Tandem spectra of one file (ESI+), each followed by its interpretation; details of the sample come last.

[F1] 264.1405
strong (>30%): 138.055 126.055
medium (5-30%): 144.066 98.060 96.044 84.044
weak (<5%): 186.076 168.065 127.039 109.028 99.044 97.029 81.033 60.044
Small ions: 84.044 C4H6NO+. Commonly read as 84.044 (glutamate or glutamine fragment), though other structures fit. No formula scored well. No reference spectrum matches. Eluted at 1.5 min.

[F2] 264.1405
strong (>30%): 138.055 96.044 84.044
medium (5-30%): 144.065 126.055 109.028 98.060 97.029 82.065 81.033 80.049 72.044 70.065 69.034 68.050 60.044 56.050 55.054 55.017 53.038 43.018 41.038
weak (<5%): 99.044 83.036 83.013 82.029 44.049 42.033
Small ions: 84.044 C4H6NO+, 82.065 C5H8N+, 80.049 C5H6N+, 72.044 C3H6NO+, 70.065 C4H8N+, 69.034 C4H5O+, 68.050 C4H6N+, 60.044 C2H6NO+, 56.050 C3H6N+, 55.054 C4H7+, 55.017 C3H3O+, 53.038 C4H5+, 43.018 C2H3O+, 41.038 C3H5+. Commonly read as 84.044 (glutamate or glutamine fragment), though other structures fit. Tentative formulas, best first: C15H19FNO2+, score 0.13. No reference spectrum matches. Eluted at 1.5 min.

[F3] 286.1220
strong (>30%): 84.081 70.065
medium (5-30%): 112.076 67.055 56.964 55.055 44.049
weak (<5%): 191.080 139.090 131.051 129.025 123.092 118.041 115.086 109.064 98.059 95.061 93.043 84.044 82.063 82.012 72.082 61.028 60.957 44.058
Small ions: 112.076 C6H10NO+, 84.081 C5H10N+, 70.065 C4H8N+, 55.055 C4H7+, 44.049 C2H6N+. Commonly read as 84.081 (lysine or pipecolate immonium), 70.065 (proline immonium), though other structures fit. Tentative formulas, best first: C12H20N3O3S+, score 0.14. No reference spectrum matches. Eluted at 1.5 min.

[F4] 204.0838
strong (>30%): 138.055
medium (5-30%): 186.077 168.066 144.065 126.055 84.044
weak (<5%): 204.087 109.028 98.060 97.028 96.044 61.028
No formula scored well. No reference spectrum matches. Eluted at 1.5 min.

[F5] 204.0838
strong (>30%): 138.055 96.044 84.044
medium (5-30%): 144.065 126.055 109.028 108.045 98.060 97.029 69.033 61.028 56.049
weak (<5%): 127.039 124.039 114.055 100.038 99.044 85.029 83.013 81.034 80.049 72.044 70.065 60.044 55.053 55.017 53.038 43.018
Small ions: 61.028 C2H5O2+. No formula scored well. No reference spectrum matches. Eluted at 1.5 min.

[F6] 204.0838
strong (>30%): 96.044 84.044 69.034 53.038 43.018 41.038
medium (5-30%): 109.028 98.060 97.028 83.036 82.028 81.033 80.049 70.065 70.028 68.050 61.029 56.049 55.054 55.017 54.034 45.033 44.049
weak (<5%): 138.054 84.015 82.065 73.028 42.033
Small ions: 80.049 C5H6N+, 68.050 C4H6N+, 61.029 C2H5O2+, 54.034 C3H4N+, 53.038 C4H5+, 45.033 C2H5O+, 44.049 C2H6N+, 41.038 C3H5+. Tentative formulas, best first: C6H15NNaO5+, score 0.19. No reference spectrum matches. Eluted at 1.5 min.

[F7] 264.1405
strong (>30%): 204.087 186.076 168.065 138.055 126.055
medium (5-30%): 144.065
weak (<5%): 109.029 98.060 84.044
No formula scored well. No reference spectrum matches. Eluted at 1.5 min.

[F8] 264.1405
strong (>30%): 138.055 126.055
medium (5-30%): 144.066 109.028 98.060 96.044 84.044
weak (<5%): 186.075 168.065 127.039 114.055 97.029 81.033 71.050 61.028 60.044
Small ions: 84.044 C4H6NO+. No formula scored well. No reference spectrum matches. Eluted at 1.5 min.

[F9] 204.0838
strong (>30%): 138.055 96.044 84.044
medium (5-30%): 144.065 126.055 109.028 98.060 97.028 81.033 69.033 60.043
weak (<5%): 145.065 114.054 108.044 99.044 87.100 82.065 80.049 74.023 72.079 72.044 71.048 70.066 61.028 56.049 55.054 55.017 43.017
Small ions: 60.043 C2H6NO+. No formula scored well. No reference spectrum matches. Eluted at 1.5 min.

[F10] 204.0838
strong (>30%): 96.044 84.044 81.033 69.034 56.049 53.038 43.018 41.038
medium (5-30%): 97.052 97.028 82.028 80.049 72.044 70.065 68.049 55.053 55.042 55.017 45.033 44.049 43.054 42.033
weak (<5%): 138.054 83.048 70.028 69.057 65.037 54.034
Small ions: 80.049 C5H6N+, 68.049 C4H6N+, 55.017 C3H3O+, 53.038 C4H5+, 45.033 C2H5O+, 44.049 C2H6N+, 43.054 C3H7+, 42.033 C2H4N+, 41.038 C3H5+. Tentative formulas, best first: C6H15NNaO5+, score 0.14. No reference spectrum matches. Eluted at 1.5 min.

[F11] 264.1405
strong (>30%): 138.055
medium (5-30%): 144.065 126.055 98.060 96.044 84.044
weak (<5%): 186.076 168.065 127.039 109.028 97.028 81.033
Small ions: 84.044 C4H6NO+. Commonly read as 84.044 (glutamate or glutamine fragment), though other structures fit. No formula scored well. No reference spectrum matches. Eluted at 1.5 min.

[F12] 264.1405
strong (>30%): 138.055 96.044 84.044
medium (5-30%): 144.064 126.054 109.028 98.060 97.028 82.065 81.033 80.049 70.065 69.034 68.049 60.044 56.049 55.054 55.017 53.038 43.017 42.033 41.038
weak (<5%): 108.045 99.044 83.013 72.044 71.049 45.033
Small ions: 84.044 C4H6NO+, 82.065 C5H8N+, 80.049 C5H6N+, 70.065 C4H8N+, 68.049 C4H6N+, 60.044 C2H6NO+, 56.049 C3H6N+, 55.054 C4H7+, 55.017 C3H3O+, 53.038 C4H5+, 43.017 C2H3O+, 42.033 C2H4N+, 41.038 C3H5+. Commonly read as 84.044 (glutamate or glutamine fragment), though other structures fit. Tentative formulas, best first: C15H19FNO2+, score 0.13. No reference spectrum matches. Eluted at 1.5 min.

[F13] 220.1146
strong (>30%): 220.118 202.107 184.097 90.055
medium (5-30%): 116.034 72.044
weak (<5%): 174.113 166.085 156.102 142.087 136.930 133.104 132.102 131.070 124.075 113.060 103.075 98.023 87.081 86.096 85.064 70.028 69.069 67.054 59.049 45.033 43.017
No formula scored well. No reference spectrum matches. Eluted at 1.5 min.

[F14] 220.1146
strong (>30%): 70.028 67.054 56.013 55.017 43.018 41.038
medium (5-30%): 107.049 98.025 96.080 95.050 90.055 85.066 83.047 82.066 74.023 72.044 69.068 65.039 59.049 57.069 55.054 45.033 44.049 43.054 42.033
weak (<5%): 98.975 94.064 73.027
Small ions: 96.080 C6H10N+, 82.066 C5H8N+, 67.054 C5H7+, 65.039 C5H5+, 57.069 C4H9+, 55.054 C4H7+, 44.049 C2H6N+, 43.054 C3H7+, 42.033 C2H4N+, 41.038 C3H5+. No formula scored well. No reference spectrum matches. Eluted at 1.5 min.

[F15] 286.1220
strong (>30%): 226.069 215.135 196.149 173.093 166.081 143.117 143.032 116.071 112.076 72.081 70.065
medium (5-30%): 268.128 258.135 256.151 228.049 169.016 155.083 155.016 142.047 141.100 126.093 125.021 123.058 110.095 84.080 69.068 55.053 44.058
Small ions: 116.071 C5H10NO2+, 112.076 C6H10NO+, 84.080 C5H10N+, 72.081 C4H10N+, 70.065 C4H8N+. Commonly read as 84.080 (lysine or pipecolate immonium), 70.065 (proline immonium), though other structures fit. No formula scored well. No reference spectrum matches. Eluted at 1.5 min.

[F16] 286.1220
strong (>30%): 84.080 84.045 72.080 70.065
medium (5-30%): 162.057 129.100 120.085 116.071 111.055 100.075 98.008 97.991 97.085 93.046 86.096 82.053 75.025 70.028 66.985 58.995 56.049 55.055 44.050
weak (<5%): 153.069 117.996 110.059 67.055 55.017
Small ions: 116.071 C5H10NO2+, 111.055 C5H7N2O+, 86.096 C5H12N+, 84.080 C5H10N+, 84.045 C4H6NO+, 72.080 C4H10N+, 70.065 C4H8N+, 70.028 C3H4NO+, 56.049 C3H6N+, 55.055 C4H7+, 44.050 C2H6N+. Commonly read as 84.080 (lysine or pipecolate immonium), 84.045 (glutamate or glutamine fragment), 70.065 (proline immonium), though other structures fit. Tentative formulas, best first: C12H20N3O3S+, score 0.14. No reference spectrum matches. Eluted at 1.6 min.

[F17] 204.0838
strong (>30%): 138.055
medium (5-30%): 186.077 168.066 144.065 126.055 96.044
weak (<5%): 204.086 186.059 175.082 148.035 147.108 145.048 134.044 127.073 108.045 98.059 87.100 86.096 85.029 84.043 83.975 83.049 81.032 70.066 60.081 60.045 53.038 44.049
No formula scored well. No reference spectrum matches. Eluted at 1.6 min.

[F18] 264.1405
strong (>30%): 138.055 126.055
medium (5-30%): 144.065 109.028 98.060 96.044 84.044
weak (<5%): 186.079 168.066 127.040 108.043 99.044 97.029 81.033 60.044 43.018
Small ions: 84.044 C4H6NO+. No formula scored well. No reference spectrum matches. Eluted at 1.6 min.

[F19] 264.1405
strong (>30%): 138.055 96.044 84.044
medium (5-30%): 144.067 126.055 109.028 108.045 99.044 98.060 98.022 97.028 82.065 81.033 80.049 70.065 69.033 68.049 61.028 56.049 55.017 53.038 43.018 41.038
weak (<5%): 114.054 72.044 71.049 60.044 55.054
Small ions: 108.045 C6H6NO+, 84.044 C4H6NO+, 82.065 C5H8N+, 80.049 C5H6N+, 70.065 C4H8N+, 68.049 C4H6N+, 61.028 C2H5O2+, 56.049 C3H6N+, 55.017 C3H3O+, 53.038 C4H5+, 43.018 C2H3O+, 41.038 C3H5+. Commonly read as 84.044 (glutamate or glutamine fragment), though other structures fit. Tentative formulas, best first: C15H19FNO2+, score 0.13. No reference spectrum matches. Eluted at 1.6 min.

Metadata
Organism: Penicillium atrosanguineum
MS platform: 6545 Q-TOF LC/MS
Study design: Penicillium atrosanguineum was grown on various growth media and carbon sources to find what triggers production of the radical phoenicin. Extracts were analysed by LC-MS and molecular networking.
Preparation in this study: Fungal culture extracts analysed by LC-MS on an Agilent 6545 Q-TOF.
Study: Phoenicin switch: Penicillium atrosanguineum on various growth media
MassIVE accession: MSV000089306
